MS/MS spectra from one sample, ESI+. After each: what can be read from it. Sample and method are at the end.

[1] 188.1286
75.027 2
82.977 1
88.004 1
97.100 1 C7H13+ (C2H5NO3 lost)
98.033 1
98.100 1
99.050 1
99.080 3 C6H11O+ (C3H7NO2 lost)
110.102 1
115.078 1
115.113 16 C7H15O+ (C2H3NO2 lost)
116.118 3
117.102 1
128.103 1
129.101 1
133.132 1
142.008 1
142.124 22 C8H16NO+ (CH2O2 lost)
143.050 1
143.126 3
144.148 1
145.097 1
151.077 3
153.099 1
155.033 1
167.105 1
169.085 1
169.135 1
170.090 1
170.126 1
171.105 1
188.129 100 C9H18NO3+ (precursor)
What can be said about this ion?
C9H18NO3+; most likely C9H17NO3 as [M+H]+. No structure assigned. This scan alone may not settle the call. tR 2.0 min.

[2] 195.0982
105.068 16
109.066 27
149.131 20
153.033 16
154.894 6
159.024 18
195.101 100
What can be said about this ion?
Tentative composition C9H16NaO3+. This scan alone may not settle the call. tR 2.0 min.

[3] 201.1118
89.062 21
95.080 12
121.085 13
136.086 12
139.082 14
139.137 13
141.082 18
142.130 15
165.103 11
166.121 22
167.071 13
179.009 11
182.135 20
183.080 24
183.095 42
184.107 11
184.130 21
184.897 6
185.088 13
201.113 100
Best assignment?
Tentative composition C10H17O4+. This scan alone may not settle the call. Some main peaks are unassigned, so the spectrum may be mixed. tR 2.0 min.

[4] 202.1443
84.021 3
95.081 5
121.100 6 C9H13+ (CH7NO3 lost)
122.076 3
129.111 2
139.055 2
139.079 2
141.095 2
150.101 3
156.138 12 C9H18NO+ (CH2O2 lost)
157.104 2
166.080 2
166.113 6
166.129 9
167.069 12
168.076 2
168.982 3
174.161 2
181.017 2
183.056 2
183.103 5
184.071 3
184.135 50 C10H18NO2+ (H2O lost)
184.175 2
185.029 2
185.074 2
185.132 3
186.142 3
187.060 3
202.144 100 C10H20NO3+ (precursor)
Annotation?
C10H20NO3+; most likely C10H19NO3 as [M+H]+. No structure assigned. tR 2.0 min.

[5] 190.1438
88.029 1
88.041 1
95.082 1
99.045 1
106.036 1
112.110 3 C7H14N+ (C2H6O3 lost)
113.101 1
126.133 1
130.123 10 C7H16NO+ (C2H4O2 lost)
131.079 1
131.129 1
137.100 1
154.117 1
155.103 2
167.983 1
172.086 1
172.135 23 C9H18NO2+ (H2O lost)
173.133 2
190.144 100 C9H20NO3+ (precursor)
Which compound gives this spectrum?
C9H20NO3+; most likely C9H19NO3 as [M+H]+. No structure assigned. This scan alone may not settle the call. tR 2.1 min.
Possible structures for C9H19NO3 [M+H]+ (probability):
- 0.11 CCCCCC(O)C(N)CC(=O)O (in silico)
- 0.89 none of these

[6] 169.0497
106.076 2
109.021 1
109.068 2
111.002 2
111.052 1
125.060 9 C7H9O2+ (CO2 lost)
126.028 2
132.088 1
141.056 11 C7H9O3+ (CO lost)
142.027 2
151.078 3
169.050 100 C8H9O4+ (precursor)
Identity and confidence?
C8H9O4+; most likely C8H8O4 as [M+H]+. No structure assigned. tR 2.1 min.
Possible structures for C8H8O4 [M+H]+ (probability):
- 0.16 3-methoxy-5-methylcyclohex-5-ene-1,2,4-trione, COC1C(=O)C(=O)C=C(C)C1=O
- 0.04 (3-hydroxy-4-methoxyphenyl) formate, COc1ccc(OC=O)cc1O
- 0.80 none of these

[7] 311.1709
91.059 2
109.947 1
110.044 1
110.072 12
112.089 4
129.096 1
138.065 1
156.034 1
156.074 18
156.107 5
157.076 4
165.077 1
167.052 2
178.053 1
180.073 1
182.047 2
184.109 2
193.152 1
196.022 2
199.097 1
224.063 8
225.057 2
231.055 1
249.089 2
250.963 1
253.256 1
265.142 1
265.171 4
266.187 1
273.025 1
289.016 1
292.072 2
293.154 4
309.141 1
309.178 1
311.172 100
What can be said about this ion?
Tentative composition C14H23N4O4+. tR 2.1 min.

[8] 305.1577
86.064 2
103.038 1 C4H7O3+
105.031 1
107.078 1
120.083 1
137.060 15 C8H9O2+ (C4H17NaO5 lost)
138.056 1
143.013 1
149.032 1
151.043 1
158.998 1
159.068 1
177.001 1 C3H6NaO7+ (C9H20 lost)
183.138 1 C11H19O2+ (CH7NaO5 lost)
187.056 1
198.084 1
198.939 1
213.093 1
215.098 1
222.134 1
240.153 1
241.079 1
244.140 1
247.073 1
262.106 2
269.084 1
281.974 2
283.036 1
283.267 1
285.087 1
287.165 1
288.197 1
288.236 1
297.056 2
303.202 1
305.159 100 C12H26NaO7+ (precursor)
Best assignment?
[M+Na]+ of C12H26O7; best candidate, uncertain: Hexaethylene glycol, OCCOCCOCCOCCOCCOCCO. This ion alone may not settle the call. tR 2.1 min.

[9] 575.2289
149.061 4
233.040 4
233.075 9
234.079 3
235.044 3
249.060 4
249.115 3
255.108 3
259.047 3
260.068 3
260.146 5
261.023 5
261.044 4
261.109 33 C13H18NaO4+
262.162 3
263.023 5
263.083 4
276.150 3
290.321 4
293.090 3
296.138 4
311.165 4
315.122 3
319.146 4
337.036 4
337.104 95
338.112 37
339.080 6
365.058 3
365.139 100
366.134 17
367.132 5 C23H20NaO3+
376.142 4
413.151 4
507.132 3
573.336 5
Which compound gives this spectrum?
Tentative composition C31H36NaO9+. This scan alone may not settle the call. tR 2.1 min.

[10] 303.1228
92.059 5
112.040 4
122.014 4
122.040 4
129.086 5
137.060 100 C8H9O2+ (C9H10O3 lost)
137.144 3
141.085 4
145.082 5
146.081 3
152.998 3
156.070 3
164.051 4
169.077 4
181.069 3
187.076 3
200.907 5
204.050 4
205.127 3
212.037 3
213.102 4
225.094 4
227.126 4
232.027 4
237.138 3
241.071 6
246.070 3
258.097 4
258.127 3
262.973 3
273.049 3
273.096 11
273.113 9 C16H17O4+ (CH2O lost)
301.117 5
301.162 6
301.207 4
Which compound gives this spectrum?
C17H19O5+; most likely C17H18O5 as [M+H]+. No structure assigned. This scan alone may not settle the call. tR 2.1 min.

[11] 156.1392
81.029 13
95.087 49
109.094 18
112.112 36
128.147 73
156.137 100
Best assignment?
The ion is C9H18NO+. This scan alone may not settle the call. tR 2.2 min.

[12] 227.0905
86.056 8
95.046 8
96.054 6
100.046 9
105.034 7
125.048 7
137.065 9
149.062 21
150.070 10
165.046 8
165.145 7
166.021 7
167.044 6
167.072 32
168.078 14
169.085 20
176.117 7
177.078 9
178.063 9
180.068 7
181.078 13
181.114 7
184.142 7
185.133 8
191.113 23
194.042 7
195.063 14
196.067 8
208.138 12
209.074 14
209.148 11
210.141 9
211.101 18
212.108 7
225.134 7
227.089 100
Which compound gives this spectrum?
Tentative composition C11H15O5+. This scan alone may not settle the call. tR 2.2 min.

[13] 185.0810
93.072 3
97.057 2
124.049 2
125.059 8 C7H9O2+ (C2H4O2 lost)
150.089 2
153.015 3
153.054 27 C8H9O3+ (CH4O lost)
154.038 3
154.071 2
160.969 4
163.034 2
169.048 3 C8H9O4+ (CH4 lost)
169.085 4
170.037 3
185.081 100 C9H13O4+ (precursor)
Annotation?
[M+H]+ of C9H12O4; best candidate, uncertain: 3,4,5-Trimethoxyphenol, COc1cc(O)cc(OC)c1OC. This scan alone may not settle the call. tR 2.3 min.
Possible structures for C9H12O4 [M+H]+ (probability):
- 0.52 3,4,5-Trimethoxyphenol, COc1cc(O)cc(OC)c1OC
- 0.04 COC(=O)C1=C(O)C(C)C=C(O)C1
- 0.04 2,3,5-trimethoxyphenol, COc1cc(O)c(OC)c(OC)c1
- 0.40 none of these

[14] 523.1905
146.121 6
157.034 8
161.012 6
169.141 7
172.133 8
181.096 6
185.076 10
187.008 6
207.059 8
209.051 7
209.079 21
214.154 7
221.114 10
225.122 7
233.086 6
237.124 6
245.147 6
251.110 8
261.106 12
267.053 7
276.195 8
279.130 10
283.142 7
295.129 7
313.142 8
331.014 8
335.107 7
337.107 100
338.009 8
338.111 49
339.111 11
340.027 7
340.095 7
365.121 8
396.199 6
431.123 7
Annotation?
Tentative formulas, best first: C24H31N2O11+ (92% of fragment height). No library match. tR 2.3 min.

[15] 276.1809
96.080 1
102.049 1
137.140 1
141.056 1
147.122 1
155.103 1
168.168 1
180.127 1
196.118 1 C7H18NO5+ (C6H8 lost)
196.132 1
196.172 2 C12H22NO+ (CH4O4 lost)
197.017 1
198.087 1
198.149 17 C11H20NO2+ (C2H6O3 lost)
199.153 2
207.084 1
211.090 1
214.181 2 C12H24NO2+ (CH2O3 lost)
216.160 17 C11H22NO3+ (C2H4O2 lost)
217.166 1
218.151 1
222.130 1
222.149 1 C13H20NO2+ (3 H2O lost)
229.164 1
231.079 1
239.124 1
240.159 7 C13H22NO3+ (2 H2O lost)
241.080 1
241.155 1
257.112 1
258.158 2
258.174 2
259.170 1
264.059 1
274.166 1
276.182 100 C13H26NO5+ (precursor)
What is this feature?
C13H26NO5+; most likely C13H25NO5 as [M+H]+. No structure assigned. tR 2.3 min.

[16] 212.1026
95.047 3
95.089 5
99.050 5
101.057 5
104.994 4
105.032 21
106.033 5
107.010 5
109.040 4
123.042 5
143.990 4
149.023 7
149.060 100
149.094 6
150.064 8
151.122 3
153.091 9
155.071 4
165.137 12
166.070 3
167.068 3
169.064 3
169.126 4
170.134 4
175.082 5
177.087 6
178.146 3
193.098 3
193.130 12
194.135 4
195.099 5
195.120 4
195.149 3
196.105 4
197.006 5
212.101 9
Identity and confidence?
Tentative formulas, best first: C9H14N3O3+ (53% of fragment height). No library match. tR 2.3 min.

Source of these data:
Source: Homo sapiens
Acquired on: maXis
Study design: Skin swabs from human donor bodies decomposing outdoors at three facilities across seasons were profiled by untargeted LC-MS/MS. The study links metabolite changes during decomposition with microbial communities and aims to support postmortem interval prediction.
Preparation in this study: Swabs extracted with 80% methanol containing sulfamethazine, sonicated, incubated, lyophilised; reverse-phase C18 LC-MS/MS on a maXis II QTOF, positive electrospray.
This injection: treatment: decomposition of donor body outdoors; method: reverse phase C18, positive ESI, maXis II; material: skin swab; extract: 80% methanol; clinical group: deceased
Dataset: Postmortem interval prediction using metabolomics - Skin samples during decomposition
